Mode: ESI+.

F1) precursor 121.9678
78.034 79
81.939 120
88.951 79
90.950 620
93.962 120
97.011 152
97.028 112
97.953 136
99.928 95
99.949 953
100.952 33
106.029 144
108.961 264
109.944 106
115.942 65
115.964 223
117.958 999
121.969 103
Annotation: Likely inorganic or metal-containing ion. Confidence 0.80. Eluted at 6.9 min.

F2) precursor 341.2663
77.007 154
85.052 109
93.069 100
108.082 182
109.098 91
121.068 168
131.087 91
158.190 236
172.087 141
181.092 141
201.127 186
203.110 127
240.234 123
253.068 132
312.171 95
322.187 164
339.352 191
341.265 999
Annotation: No confident formula. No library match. Eluted at 6.1 min.

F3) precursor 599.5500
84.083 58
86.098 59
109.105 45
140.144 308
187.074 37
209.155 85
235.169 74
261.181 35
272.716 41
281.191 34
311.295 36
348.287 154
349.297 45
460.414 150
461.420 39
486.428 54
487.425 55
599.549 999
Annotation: Ranked ion formulas (unconfirmed): C39H71N2O2+ (76% of fragment height). Assuming C39H71N2O2+: fragments: 487.425 C31H55N2O2+, 486.428 C32H56NO2+, 460.414 C30H54NO2+, 348.287 C22H38NO2+, 311.295 C20H39O2+, 281.191 C20H25O+, 235.169 C15H23O2+, 209.155 C13H21O2+, 187.074 C12H11O2+, 140.144 C9H18N+, 86.098 C5H12N+. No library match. Eluted at 6.2 min.

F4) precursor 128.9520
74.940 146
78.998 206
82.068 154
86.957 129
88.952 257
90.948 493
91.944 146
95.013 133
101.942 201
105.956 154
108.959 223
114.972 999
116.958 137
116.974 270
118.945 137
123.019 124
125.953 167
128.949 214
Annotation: Neutral losses: HCN to 101.942. No confident formula. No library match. Eluted at 6.9 min.

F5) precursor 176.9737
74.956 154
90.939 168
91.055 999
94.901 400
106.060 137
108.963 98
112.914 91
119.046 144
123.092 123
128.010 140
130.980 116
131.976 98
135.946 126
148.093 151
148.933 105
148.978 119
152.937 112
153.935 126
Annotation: Neutral losses: CO to 148.978. No confident formula. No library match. Eluted at 4.3 min.

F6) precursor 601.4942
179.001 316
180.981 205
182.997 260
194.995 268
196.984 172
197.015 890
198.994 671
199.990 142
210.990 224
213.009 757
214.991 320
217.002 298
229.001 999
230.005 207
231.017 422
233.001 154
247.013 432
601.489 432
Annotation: No confident formula. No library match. Eluted at 5.4 min.

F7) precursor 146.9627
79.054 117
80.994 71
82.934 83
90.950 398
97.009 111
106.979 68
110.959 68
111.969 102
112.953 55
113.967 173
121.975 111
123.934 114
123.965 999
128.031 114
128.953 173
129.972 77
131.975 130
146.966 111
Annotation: Neutral losses: H2O to 128.953. No confident formula. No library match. Eluted at 6.9 min.

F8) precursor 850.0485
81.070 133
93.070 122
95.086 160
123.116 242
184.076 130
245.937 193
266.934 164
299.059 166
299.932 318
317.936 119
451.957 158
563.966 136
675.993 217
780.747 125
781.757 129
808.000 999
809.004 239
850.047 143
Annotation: Neutral losses: C3H6 to 808.000. No confident formula. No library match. Eluted at 4.9 min.

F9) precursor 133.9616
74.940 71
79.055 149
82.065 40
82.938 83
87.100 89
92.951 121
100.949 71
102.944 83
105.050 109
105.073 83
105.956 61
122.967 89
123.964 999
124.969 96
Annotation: Likely inorganic or metal-containing ion. Confidence 0.80. Eluted at 5.7 min.

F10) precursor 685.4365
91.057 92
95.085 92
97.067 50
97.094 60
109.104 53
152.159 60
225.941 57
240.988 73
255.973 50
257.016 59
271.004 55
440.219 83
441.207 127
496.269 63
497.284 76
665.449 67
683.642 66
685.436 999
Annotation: Ion formula C42H63NaO4P+; adduct and structure open. Another ion of the same compound would help confirm this. Eluted at 5.0 min.

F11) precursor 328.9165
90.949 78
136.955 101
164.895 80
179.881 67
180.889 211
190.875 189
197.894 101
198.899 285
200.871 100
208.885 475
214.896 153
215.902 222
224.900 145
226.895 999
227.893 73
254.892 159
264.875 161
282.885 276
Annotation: Likely inorganic or metal-containing ion. Confidence 0.80. Eluted at 6.3 min.

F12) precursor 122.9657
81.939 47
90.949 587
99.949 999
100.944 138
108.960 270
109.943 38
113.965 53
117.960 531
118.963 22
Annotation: Likely inorganic or metal-containing ion. Confidence 0.80. Eluted at 6.4 min.

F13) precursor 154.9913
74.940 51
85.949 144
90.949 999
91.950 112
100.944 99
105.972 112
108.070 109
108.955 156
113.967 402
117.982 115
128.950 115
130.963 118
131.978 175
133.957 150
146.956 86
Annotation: Likely inorganic or metal-containing ion. Confidence 0.80. Eluted at 4.1 min.

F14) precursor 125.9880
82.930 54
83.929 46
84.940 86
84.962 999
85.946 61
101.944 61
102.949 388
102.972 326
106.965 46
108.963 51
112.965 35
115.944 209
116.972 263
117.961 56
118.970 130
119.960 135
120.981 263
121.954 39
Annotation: Likely iron adduct ion: FeC3H6N2+. This scan alone may not settle the call. Confidence 0.92. Eluted at 6.6 min.

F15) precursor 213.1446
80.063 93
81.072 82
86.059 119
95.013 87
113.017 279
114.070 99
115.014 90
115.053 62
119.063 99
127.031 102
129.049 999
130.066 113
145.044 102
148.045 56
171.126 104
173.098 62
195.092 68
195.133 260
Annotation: Neutral losses: H2O to 195.133. No confident formula. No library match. Eluted at 5.2 min.

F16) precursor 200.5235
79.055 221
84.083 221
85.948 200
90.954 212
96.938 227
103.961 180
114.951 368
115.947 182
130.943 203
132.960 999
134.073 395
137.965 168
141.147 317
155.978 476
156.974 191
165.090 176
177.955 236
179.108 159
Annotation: No confident formula. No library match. Eluted at 6.2 min.

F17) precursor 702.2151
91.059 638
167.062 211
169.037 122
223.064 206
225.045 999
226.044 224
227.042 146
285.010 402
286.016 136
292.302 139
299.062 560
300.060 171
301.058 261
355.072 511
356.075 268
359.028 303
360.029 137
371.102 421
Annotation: No confident formula. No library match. Eluted at 5.2 min.

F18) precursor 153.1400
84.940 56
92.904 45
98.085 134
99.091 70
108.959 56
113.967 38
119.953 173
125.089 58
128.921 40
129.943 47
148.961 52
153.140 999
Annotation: Best ion formula, uncertain: C9H17N2+. This scan alone may not settle the call. Eluted at 4.3 min.

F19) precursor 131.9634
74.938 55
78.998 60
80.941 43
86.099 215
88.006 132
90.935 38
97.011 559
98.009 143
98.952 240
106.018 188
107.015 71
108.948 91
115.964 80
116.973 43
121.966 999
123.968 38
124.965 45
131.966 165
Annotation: Likely inorganic or metal-containing ion. This scan alone may not settle the call. Confidence 0.78. Eluted at 5.4 min.

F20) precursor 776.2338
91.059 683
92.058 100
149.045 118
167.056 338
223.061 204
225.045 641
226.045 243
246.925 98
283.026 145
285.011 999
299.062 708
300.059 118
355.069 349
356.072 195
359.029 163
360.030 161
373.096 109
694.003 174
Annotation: Likely siloxane background ion. This scan alone may not settle the call. Confidence 0.93. Eluted at 5.6 min.

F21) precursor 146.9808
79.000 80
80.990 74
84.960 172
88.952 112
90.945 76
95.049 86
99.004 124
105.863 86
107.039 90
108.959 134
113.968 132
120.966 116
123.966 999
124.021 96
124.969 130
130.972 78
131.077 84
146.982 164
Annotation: Likely inorganic or metal-containing ion. This scan alone may not settle the call. Confidence 0.72. Eluted at 6.8 min.

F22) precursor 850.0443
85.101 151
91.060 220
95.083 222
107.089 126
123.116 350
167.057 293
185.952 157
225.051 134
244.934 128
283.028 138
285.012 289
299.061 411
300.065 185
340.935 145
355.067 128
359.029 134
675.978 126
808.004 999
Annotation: No confident formula. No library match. Eluted at 6.0 min.

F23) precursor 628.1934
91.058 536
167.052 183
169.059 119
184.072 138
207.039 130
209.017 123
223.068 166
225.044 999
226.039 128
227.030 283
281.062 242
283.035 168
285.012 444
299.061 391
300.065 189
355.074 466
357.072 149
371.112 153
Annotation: Best ion formula, uncertain: C27H34NO16+. Confidence 0.63. Eluted at 4.8 min.
Peaks:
  371.112: C20H19O7+
  355.074: C8H19O15+
  299.061: C9H15O11+

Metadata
Mass spectrometer: maXis
Run type: blank
Dataset: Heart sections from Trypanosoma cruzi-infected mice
